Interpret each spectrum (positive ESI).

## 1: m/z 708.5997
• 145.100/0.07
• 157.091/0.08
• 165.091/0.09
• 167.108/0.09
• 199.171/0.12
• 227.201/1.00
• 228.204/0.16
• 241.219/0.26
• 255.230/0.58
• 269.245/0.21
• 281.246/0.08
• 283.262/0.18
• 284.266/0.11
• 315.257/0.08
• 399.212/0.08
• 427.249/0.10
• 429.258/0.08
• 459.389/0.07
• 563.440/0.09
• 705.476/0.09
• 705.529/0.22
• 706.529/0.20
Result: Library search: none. No formula scored well. Retention time: 567 s.

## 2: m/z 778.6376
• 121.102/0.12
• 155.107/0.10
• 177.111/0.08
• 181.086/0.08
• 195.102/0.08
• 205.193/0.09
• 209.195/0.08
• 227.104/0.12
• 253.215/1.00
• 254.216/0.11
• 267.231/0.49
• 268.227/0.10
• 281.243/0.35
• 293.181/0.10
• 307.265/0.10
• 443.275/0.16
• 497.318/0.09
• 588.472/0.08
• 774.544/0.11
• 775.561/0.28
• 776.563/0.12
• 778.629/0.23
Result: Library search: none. No formula scored well. Small ions: 155.107 C9H15O2+, 121.102 C9H13+. Retention time: 569 s.

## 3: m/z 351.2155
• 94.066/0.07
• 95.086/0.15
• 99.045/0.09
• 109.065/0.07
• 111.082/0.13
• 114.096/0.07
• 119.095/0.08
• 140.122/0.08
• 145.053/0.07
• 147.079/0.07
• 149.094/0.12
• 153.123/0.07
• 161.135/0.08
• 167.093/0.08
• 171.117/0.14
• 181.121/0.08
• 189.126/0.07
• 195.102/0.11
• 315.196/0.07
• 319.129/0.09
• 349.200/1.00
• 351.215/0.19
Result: Ion formula probably C20H31O5+. Retention time: 239 s.

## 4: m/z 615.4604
• 95.085/0.05 = C7H11+
• 127.109/0.04
• 181.084/0.04 = C8H14NaO3+
• 183.099/0.03
• 201.148/0.04
• 235.128/0.03
• 249.186/0.04
• 301.139/0.05
• 305.173/0.07 = C16H26NaO4+
• 307.188/0.07 = C16H28NaO4+
• 315.159/0.06
• 317.173/1.00
• 317.223/0.04
• 318.177/0.24
• 319.184/0.05
• 335.170/0.04
• 345.207/0.04
• 357.204/0.04
• 361.235/0.05
• 455.368/0.03
• 613.443/0.11
• 615.457/0.30 = C36H64NaO6+ (precursor)
Result: Ion formula probably C36H64NaO6+. Estimated probability 0.57. Retention time: 556 s.
Candidates for C36H64O6 [M+Na]+, with the chance of each: CCCCCCCCCCCC=CCCC(O)C(O)CCC(O)C1CCC(CCCCCCCC2=CC(C)OC2=O)O1 (17%) | CCCCCCCCCCC(O)C1CCC(C2CCC(C(O)CCCCCCCCCCCC3=CC(C)OC3=O)O2)O1 (9%) | calamistrin E, CCCCCCCCCC=CCCC(O)C1CCC(C(O)CCCCCCCCCC(O)CCC2=CC(C)OC2=O)O1 (8%) | CCCCCCCCCCC(O)C1CCC(C2CCC(C(O)CCCCCCCCC(O)CC3=CC(C)OC3=O)C2)O1 (6%) | other (60%)

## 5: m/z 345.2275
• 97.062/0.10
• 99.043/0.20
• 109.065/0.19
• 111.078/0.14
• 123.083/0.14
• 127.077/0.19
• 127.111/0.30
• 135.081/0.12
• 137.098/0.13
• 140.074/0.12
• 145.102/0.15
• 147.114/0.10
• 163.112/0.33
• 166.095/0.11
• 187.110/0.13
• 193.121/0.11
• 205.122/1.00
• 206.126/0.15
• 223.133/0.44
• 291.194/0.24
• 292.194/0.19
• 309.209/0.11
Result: Ion formula probably C18H33O6+. This spectrum alone may not be enough to confirm it. Some main peaks are unassigned, so the spectrum may be mixed. Retention time: 240 s.

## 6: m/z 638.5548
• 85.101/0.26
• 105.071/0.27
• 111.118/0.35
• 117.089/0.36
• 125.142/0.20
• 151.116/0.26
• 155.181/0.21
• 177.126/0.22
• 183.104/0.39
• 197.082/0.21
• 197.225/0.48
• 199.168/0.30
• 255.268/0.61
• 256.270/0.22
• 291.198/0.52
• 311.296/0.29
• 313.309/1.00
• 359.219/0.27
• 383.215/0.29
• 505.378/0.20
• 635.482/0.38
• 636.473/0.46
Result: Ion formula probably C35H76NO8+. This scan alone may not settle the call. Retention time: 540 s.

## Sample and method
Organism or sample type: Homo sapiens
Mass spectrometer: maXis
Side: Right
Method: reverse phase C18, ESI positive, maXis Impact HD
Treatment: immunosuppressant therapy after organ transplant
Time: lab visit
Extract: methanol 100%
Clinical group: transplant recipients, chronic illness
Material: hand skin swab
Title: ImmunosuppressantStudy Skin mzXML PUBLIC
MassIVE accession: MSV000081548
